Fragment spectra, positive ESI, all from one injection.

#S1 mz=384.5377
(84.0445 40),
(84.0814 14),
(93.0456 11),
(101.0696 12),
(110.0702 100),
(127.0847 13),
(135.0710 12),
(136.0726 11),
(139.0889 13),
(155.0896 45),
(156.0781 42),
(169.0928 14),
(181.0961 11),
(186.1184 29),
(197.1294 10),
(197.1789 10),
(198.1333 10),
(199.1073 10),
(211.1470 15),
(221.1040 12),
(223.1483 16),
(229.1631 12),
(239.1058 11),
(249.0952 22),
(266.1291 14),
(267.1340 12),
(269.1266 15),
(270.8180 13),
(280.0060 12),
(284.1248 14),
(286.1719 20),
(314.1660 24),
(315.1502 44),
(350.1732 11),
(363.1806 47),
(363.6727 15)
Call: Small ions: 84.0814 C5H10N+, 84.0445 C4H6NO+. Commonly read as 84.0445 (glutamate or glutamine fragment), though other structures fit. Eluted at 107 s.

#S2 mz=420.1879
(84.0437 31) [C4H6NO+],
(84.0804 19) [C5H10N+],
(86.0937 37),
(110.0732 21),
(117.0713 17),
(118.0672 41),
(120.0818 21) [C8H10N+],
(126.0534 78) [C4H6N4O+•],
(129.1056 19),
(130.0668 54),
(132.0816 16) [C9H10N+],
(141.1016 16) [C7H13N2O+],
(146.0583 47),
(158.0619 16),
(159.0931 93),
(170.0604 32) [C11H8NO+],
(187.0800 21),
(188.0454 20) [C9H6N3O2+],
(188.0727 80),
(193.1200 16) [C10H15N3O+•],
(198.0887 22),
(205.0976 100) [C11H13N2O2+],
(213.0835 14) [C4H13N4O6+],
(216.0985 34) [C8H14N3O4+],
(234.1069 16) [C8H16N3O5+],
(266.1269 17),
(274.1259 17) [C10H18N4O5+•],
(292.1270 60) [C9H18N5O6+],
(319.1538 23),
(339.1616 23),
(385.1546 21),
(391.6909 16),
(402.1763 90) [C19H24N5O5+ loss of H2O],
(403.1585 32) [C19H23N4O6+ loss of NH3],
(403.1865 40) [C19H25N5O5+•],
(420.1892 33) [C19H26N5O6+ precursor]
Call: Ion C19H26N5O6+, likely [M+H]+ of C19H25N5O6; structure open. Estimated probability 0.81. Eluted at 108 s.
Structure candidates for C19H25N5O6 [M+H]+, most likely first: NC(=O)CCC(N)C(=O)NC(CO)C(=O)NC(Cc1c[nH]c2ccccc12)C(=O)O (0.14); CC(O)C(NC(=O)C(N)CC(N)=O)C(=O)NC(Cc1c[nH]c2ccccc12)C(=O)O (0.06); NC(=O)CCC(NC(=O)C(N)CO)C(=O)NC(Cc1c[nH]c2ccccc12)C(=O)O (0.05); none of these (0.75)

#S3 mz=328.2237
(84.0457 4),
(84.0821 4) [C5H10N+],
(86.0967 84) [C5H12N+],
(97.0250 5),
(98.0634 5),
(107.0491 7) [C7H7O+],
(114.0402 4),
(116.0703 100) [C5H10NO2+],
(126.0552 7) [C6H8NO2+],
(129.1024 5) [C6H13N2O+],
(136.0787 11),
(137.0769 3),
(142.1151 3),
(146.0570 5) [C4H8N3O3+],
(181.0984 8) [C9H13N2O2+],
(185.1654 84) [C10H21N2O+],
(185.2160 5),
(186.1686 13),
(195.0808 6),
(211.1162 8),
(213.1610 67) [C11H21N2O2+],
(214.1676 6),
(215.1369 6),
(221.0949 9),
(229.1529 58),
(230.1614 4),
(243.0106 4),
(260.1273 5),
(272.9991 5),
(277.0271 3),
(301.0287 5),
(304.1812 4),
(305.1125 4),
(315.0138 6),
(322.1952 7),
(326.2094 59)
Call: Tentatively Ile-Val-Pro, CCC(C)C(N)C(=O)NC(C(=O)N1CCCC1C(=O)O)C(C)C or a related isomer (C16H29N3O4, [M+H]+). Likely class: Carboxylic acids and derivatives. Estimated probability 0.52. Eluted at 108 s.
Structure candidates for C16H29N3O4 [M+H]+, most likely first: Val-Leu-Pro, CC(C)CC(NC(=O)C(N)C(C)C)C(=O)N1CCCC1C(=O)O (0.29); Val-Ile-Pro, CCC(C)C(NC(=O)C(N)C(C)C)C(=O)N1CCCC1C(=O)O (0.14); Ile-Val-Pro, CCC(C)C(N)C(=O)NC(C(=O)N1CCCC1C(=O)O)C(C)C (0.06); Leu-Val-Pro, CC(C)CC(N)C(=O)NC(C(=O)N1CCCC1C(=O)O)C(C)C (0.05); none of these (0.46)

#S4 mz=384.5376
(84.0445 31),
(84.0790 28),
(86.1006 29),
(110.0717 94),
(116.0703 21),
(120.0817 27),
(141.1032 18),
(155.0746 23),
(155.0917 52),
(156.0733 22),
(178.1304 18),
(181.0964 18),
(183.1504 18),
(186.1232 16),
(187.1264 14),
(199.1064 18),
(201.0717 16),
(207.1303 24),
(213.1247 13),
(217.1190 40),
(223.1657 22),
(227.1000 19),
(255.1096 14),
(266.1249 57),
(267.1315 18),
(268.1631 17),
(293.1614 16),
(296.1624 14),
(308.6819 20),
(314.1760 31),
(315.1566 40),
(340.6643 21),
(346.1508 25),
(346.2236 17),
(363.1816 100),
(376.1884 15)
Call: Small ions: 141.1032 C7H13N2O+, 120.0817 C8H10N+, 116.0703 C5H10NO2+, 84.0445 C4H6NO+. Commonly read as 120.0817 (phenylalanine immonium), 84.0445 (glutamate or glutamine fragment), though other structures fit. Eluted at 108 s.

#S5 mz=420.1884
(83.0587 20),
(86.0945 21),
(101.0692 31),
(110.0707 23) [C5H8N3+],
(115.0535 19) [C9H7+],
(126.0540 68),
(129.1023 21) [C6H13N2O+],
(132.0821 19) [C9H10N+],
(141.0964 24),
(143.0756 28),
(144.0810 23) [C10H10N+],
(158.0573 19),
(159.0918 67) [C10H11N2+],
(160.0966 23),
(170.0914 28) [C7H12N3O2+],
(171.0775 19) [C7H11N2O3+],
(188.0701 100) [C11H10NO2+],
(198.0842 53),
(199.1570 17),
(205.0946 77),
(206.0967 18),
(216.0970 35) [C8H14N3O4+],
(233.1477 33),
(276.1333 17) [C14H18N3O3+],
(286.1517 18) [C11H20N5O4+],
(292.1320 44),
(307.1241 17),
(323.1179 16),
(339.1350 25),
(357.1439 23),
(363.8408 16),
(389.1886 16),
(402.1839 70),
(403.1852 21),
(412.2115 17),
(420.1919 31) [C19H26N5O6+ precursor]
Call: Ion C19H26N5O6+, likely [M+H]+ of C19H25N5O6; structure open. A better scan would help confirm this. Estimated probability 0.75. Eluted at 108 s.
Structure candidates for C19H25N5O6 [M+H]+, most likely first: NC(=O)CCC(N)C(=O)NC(CO)C(=O)NC(Cc1c[nH]c2ccccc12)C(=O)O (0.10); CC(O)C(NC(=O)C(N)CC(N)=O)C(=O)NC(Cc1c[nH]c2ccccc12)C(=O)O (0.04); NC(=O)CCC(NC(=O)C(N)CO)C(=O)NC(Cc1c[nH]c2ccccc12)C(=O)O (0.04); none of these (0.82)

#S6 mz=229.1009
(125.0710 27) [C6H9N2O+],
(126.0754 3),
(153.1022 11) [C8H13N2O+ loss of C2H4OS],
(181.0975 100) [C9H13N2O2+ loss of CH4S],
(182.1001 8),
(229.1005 48) [C10H17N2O2S+ precursor]
Call: Tentatively cyclo(methionylpropyl), CSCCC1NC(=O)C2CCCN2C1=O or a related isomer (C10H16N2O2S, [M+H]+). Estimated probability 0.60. Eluted at 109 s.
Structure candidates for C10H16N2O2S [M+H]+, most likely first: cyclo(methionylpropyl), CSCCC1NC(=O)C2CCCN2C1=O (0.60); none of these (0.40)

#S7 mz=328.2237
(84.0850 6),
(86.0969 55) [C5H12N+],
(87.1028 4),
(88.0768 3),
(98.0608 4) [C5H8NO+],
(101.0703 3),
(107.0427 4),
(110.0687 5),
(116.0708 100) [C5H10NO2+],
(117.0772 7),
(120.0807 4),
(136.0747 5) [C8H10NO+],
(137.0862 3),
(141.0638 3),
(169.0118 3),
(183.1486 3),
(185.1645 55) [C10H21N2O+],
(186.1689 4),
(195.1082 4),
(211.1042 6),
(212.1145 3),
(213.1611 30) [C11H21N2O2+],
(214.1638 7),
(215.1425 3),
(229.1547 29) [C11H21N2O3+ loss of C5H9NO],
(230.1223 2),
(230.1493 2),
(230.1660 3),
(234.0963 2),
(240.1324 3),
(245.0003 3),
(299.1555 3),
(301.0351 3),
(317.0360 3),
(318.1637 3),
(326.2065 27)
Call: Tentatively Leu-Val-Pro, CC(C)CC(N)C(=O)NC(C(=O)N1CCCC1C(=O)O)C(C)C or a related isomer (C16H29N3O4, [M+H]+). Likely class: Carboxylic acids and derivatives. Estimated probability 0.51. Eluted at 109 s.
Structure candidates for C16H29N3O4 [M+H]+, most likely first: Ile-Val-Pro, CCC(C)C(N)C(=O)NC(C(=O)N1CCCC1C(=O)O)C(C)C (0.10); Val-Ile-Pro, CCC(C)C(NC(=O)C(N)C(C)C)C(=O)N1CCCC1C(=O)O (0.08); Leu-Val-Pro, CC(C)CC(N)C(=O)NC(C(=O)N1CCCC1C(=O)O)C(C)C (0.06); Val-Leu-Pro, CC(C)CC(NC(=O)C(N)C(C)C)C(=O)N1CCCC1C(=O)O (0.04); none of these (0.72)

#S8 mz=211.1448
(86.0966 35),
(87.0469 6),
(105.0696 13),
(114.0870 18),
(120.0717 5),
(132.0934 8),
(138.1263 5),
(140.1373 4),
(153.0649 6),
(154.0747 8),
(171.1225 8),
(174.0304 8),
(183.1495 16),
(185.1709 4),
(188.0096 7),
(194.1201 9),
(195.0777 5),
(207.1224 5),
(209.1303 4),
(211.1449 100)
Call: Tentatively Cyclo(proline-leucine), CC(C)CC1NC(=O)C2CCCN2C1=O or a related isomer (C11H18N2O2, [M+H]+). Eluted at 109 s.

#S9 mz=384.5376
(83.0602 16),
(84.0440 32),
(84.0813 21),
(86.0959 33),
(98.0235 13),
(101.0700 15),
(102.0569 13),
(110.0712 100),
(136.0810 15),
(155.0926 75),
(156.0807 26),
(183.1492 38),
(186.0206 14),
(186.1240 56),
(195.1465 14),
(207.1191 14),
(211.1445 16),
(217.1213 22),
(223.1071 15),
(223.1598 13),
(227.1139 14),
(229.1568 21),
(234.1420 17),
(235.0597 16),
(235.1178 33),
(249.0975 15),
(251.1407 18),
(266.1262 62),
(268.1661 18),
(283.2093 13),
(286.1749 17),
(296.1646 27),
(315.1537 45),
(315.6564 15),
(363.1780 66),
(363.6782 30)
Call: Small ions: 156.0807 C11H10N+, 101.0700 C4H9N2O+, 98.0235 C4H4NO2+, 86.0959 C5H12N+, 84.0813 C5H10N+, 84.0440 C4H6NO+, 83.0602 C4H7N2+. Commonly read as 86.0959 (leucine or isoleucine immonium), 84.0813 (lysine or pipecolate immonium), 84.0440 (glutamate or glutamine fragment), though other structures fit. Eluted at 109 s.

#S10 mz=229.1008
(84.0426 3),
(125.0710 25) [C6H9N2O+],
(153.0668 2),
(153.1019 9) [C8H13N2O+ loss of C2H4OS],
(181.0975 100) [C9H13N2O2+ loss of CH4S],
(182.1018 10),
(229.1006 47) [C10H17N2O2S+ precursor]
Call: Tentatively cyclo(methionylpropyl), CSCCC1NC(=O)C2CCCN2C1=O or a related isomer (C10H16N2O2S, [M+H]+). Estimated probability 0.60. Eluted at 110 s.
Structure candidates for C10H16N2O2S [M+H]+, most likely first: cyclo(methionylpropyl), CSCCC1NC(=O)C2CCCN2C1=O (0.60); none of these (0.40)

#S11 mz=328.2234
(82.0650 3),
(84.0816 6) [C5H10N+],
(86.0965 67) [C5H12N+],
(87.0969 4),
(107.0492 6) [C7H7O+],
(108.0499 2),
(110.0725 7),
(113.0333 3),
(116.0700 86) [C5H10NO2+],
(117.0736 7),
(122.0681 3),
(125.0720 3),
(126.0551 3),
(129.1032 2),
(136.0763 7) [C8H10NO+],
(157.1076 3),
(181.1015 2),
(185.1650 100) [C10H21N2O+],
(186.1692 8),
(213.1597 47) [C11H21N2O2+],
(214.1645 5),
(221.0969 5),
(229.1536 33) [C11H21N2O3+ loss of C5H9NO],
(230.1566 3),
(242.8137 2),
(284.1523 2),
(289.9387 2),
(299.1408 3),
(301.0318 3),
(326.2070 26)
Call: Tentatively Leu-Val-Pro, CC(C)CC(N)C(=O)NC(C(=O)N1CCCC1C(=O)O)C(C)C or a related isomer (C16H29N3O4, [M+H]+). Likely class: Carboxylic acids and derivatives. Estimated probability 0.52. Eluted at 110 s.
Structure candidates for C16H29N3O4 [M+H]+, most likely first: Ile-Val-Pro, CCC(C)C(N)C(=O)NC(C(=O)N1CCCC1C(=O)O)C(C)C (0.10); Val-Ile-Pro, CCC(C)C(NC(=O)C(N)C(C)C)C(=O)N1CCCC1C(=O)O (0.08); Leu-Val-Pro, CC(C)CC(N)C(=O)NC(C(=O)N1CCCC1C(=O)O)C(C)C (0.06); Val-Leu-Pro, CC(C)CC(NC(=O)C(N)C(C)C)C(=O)N1CCCC1C(=O)O (0.04); none of these (0.72)

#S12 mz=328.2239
(84.0456 4),
(84.0789 2),
(86.0962 51) [C5H12N+],
(87.1004 2),
(97.0278 2),
(116.0708 79) [C5H10NO2+],
(117.0730 7),
(120.0484 2),
(126.0524 2),
(136.0757 7) [C8H10NO+],
(157.1709 3),
(181.0955 2),
(185.1651 100) [C10H21N2O+],
(186.1654 10),
(211.1128 3),
(213.1603 43) [C11H21N2O2+],
(214.1619 3),
(215.1349 2),
(221.0949 3),
(229.1552 16) [C11H21N2O3+ loss of C5H9NO],
(299.1401 2),
(301.0272 6),
(303.0702 3),
(326.2068 12),
(328.2278 2)
Call: Tentatively Leu-Val-Pro, CC(C)CC(N)C(=O)NC(C(=O)N1CCCC1C(=O)O)C(C)C or a related isomer (C16H29N3O4, [M+H]+). Estimated probability 0.52. Eluted at 111 s.
Structure candidates for C16H29N3O4 [M+H]+, most likely first: Ile-Val-Pro, CCC(C)C(N)C(=O)NC(C(=O)N1CCCC1C(=O)O)C(C)C (0.10); Val-Ile-Pro, CCC(C)C(NC(=O)C(N)C(C)C)C(=O)N1CCCC1C(=O)O (0.08); Leu-Val-Pro, CC(C)CC(N)C(=O)NC(C(=O)N1CCCC1C(=O)O)C(C)C (0.06); Val-Leu-Pro, CC(C)CC(NC(=O)C(N)C(C)C)C(=O)N1CCCC1C(=O)O (0.04); none of these (0.72)

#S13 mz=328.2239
(86.0965 37) [C5H12N+],
(87.1002 3),
(110.0719 2),
(116.0711 89) [C5H10NO2+],
(117.0737 3),
(136.0764 6) [C8H10NO+],
(185.1653 100) [C10H21N2O+],
(186.1696 6),
(213.1605 49) [C11H21N2O2+],
(214.1637 3),
(221.0957 4),
(229.1564 11) [C11H21N2O3+ loss of C5H9NO],
(301.0350 2),
(326.2069 5),
(328.2213 2) [C16H30N3O4+ precursor]
Call: Tentatively Ile-Val-Pro, CCC(C)C(N)C(=O)NC(C(=O)N1CCCC1C(=O)O)C(C)C or a related isomer (C16H29N3O4, [M+H]+). Estimated probability 0.52. Eluted at 112 s.
Structure candidates for C16H29N3O4 [M+H]+, most likely first: Val-Leu-Pro, CC(C)CC(NC(=O)C(N)C(C)C)C(=O)N1CCCC1C(=O)O (0.29); Val-Ile-Pro, CCC(C)C(NC(=O)C(N)C(C)C)C(=O)N1CCCC1C(=O)O (0.14); Ile-Val-Pro, CCC(C)C(N)C(=O)NC(C(=O)N1CCCC1C(=O)O)C(C)C (0.06); Leu-Val-Pro, CC(C)CC(N)C(=O)NC(C(=O)N1CCCC1C(=O)O)C(C)C (0.05); none of these (0.46)

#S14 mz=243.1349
(83.9146 7),
(84.0445 30) [C4H6NO+],
(84.0813 30) [C5H10N+],
(85.0834 12),
(86.0965 97) [C5H12N+],
(88.1024 9),
(91.0564 10),
(120.0806 48) [C8H10N+],
(129.0667 36) [C5H9N2O2+],
(138.1304 10),
(143.1189 9) [C7H15N2O+],
(154.0767 25),
(155.0800 8),
(158.0187 10),
(158.0816 9) [C7H12NO3+ loss of C4H7NO],
(169.1335 8) [C9H17N2O+ loss of C2H2O3],
(178.9991 10),
(181.0968 9) [C9H13N2O2+ loss of C2H6O2],
(185.1262 9),
(196.1418 12),
(197.1291 100) [C10H17N2O2+ loss of CH2O2],
(199.1196 8),
(209.1083 15),
(211.1059 10),
(212.1331 8),
(225.0993 9),
(225.1239 40) [C11H17N2O3+ loss of H2O],
(226.1302 11),
(228.1615 11),
(231.1022 9)
Call: Ion C11H19N2O4+, likely [M+H]+ of C11H18N2O4; structure open. Likely class: Carboxylic acids and derivatives. Estimated probability 0.80. Eluted at 113 s.
Structure candidates for C11H18N2O4 [M+H]+, most likely first: PyroglutamylIsoleucine, CCC(C)C(NC(=O)C1CCC(=O)N1)C(=O)O (0.10); Pyroglutamylleucine, CC(C)CC(NC(=O)C1CCC(=O)N1)C(=O)O (0.09); none of these (0.81)

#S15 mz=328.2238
(84.0813 2),
(86.0964 61) [C5H12N+],
(87.0991 4),
(110.0729 2),
(116.0702 100) [C5H10NO2+],
(117.0740 5),
(126.0578 2),
(136.0742 5),
(185.1648 77) [C10H21N2O+],
(186.1685 8),
(213.1592 46) [C11H21N2O2+],
(214.1620 4),
(229.1561 10) [C11H21N2O3+ loss of C5H9NO],
(301.0225 3),
(303.0638 5),
(326.2042 3)
Call: Tentatively Leu-Val-Pro, CC(C)CC(N)C(=O)NC(C(=O)N1CCCC1C(=O)O)C(C)C or a related isomer (C16H29N3O4, [M+H]+). Likely class: Carboxylic acids and derivatives. Estimated probability 0.52. Eluted at 113 s.
Structure candidates for C16H29N3O4 [M+H]+, most likely first: Ile-Val-Pro, CCC(C)C(N)C(=O)NC(C(=O)N1CCCC1C(=O)O)C(C)C (0.10); Val-Ile-Pro, CCC(C)C(NC(=O)C(N)C(C)C)C(=O)N1CCCC1C(=O)O (0.08); Leu-Val-Pro, CC(C)CC(N)C(=O)NC(C(=O)N1CCCC1C(=O)O)C(C)C (0.06); Val-Leu-Pro, CC(C)CC(NC(=O)C(N)C(C)C)C(=O)N1CCCC1C(=O)O (0.04); none of these (0.72)

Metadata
Organism listed for the study: Homo sapiens
Acquired on: maXis
Medium: tryptic soy broth
Setting: anaerobic
Extract: SPE, 100% methanol elution
Strain: Actinomyces viscosus C505
Material: culture supernatant
Method: C18 reverse phase, positive ESI, maXis Impact HD
Data set: HMP cultures full set
Repository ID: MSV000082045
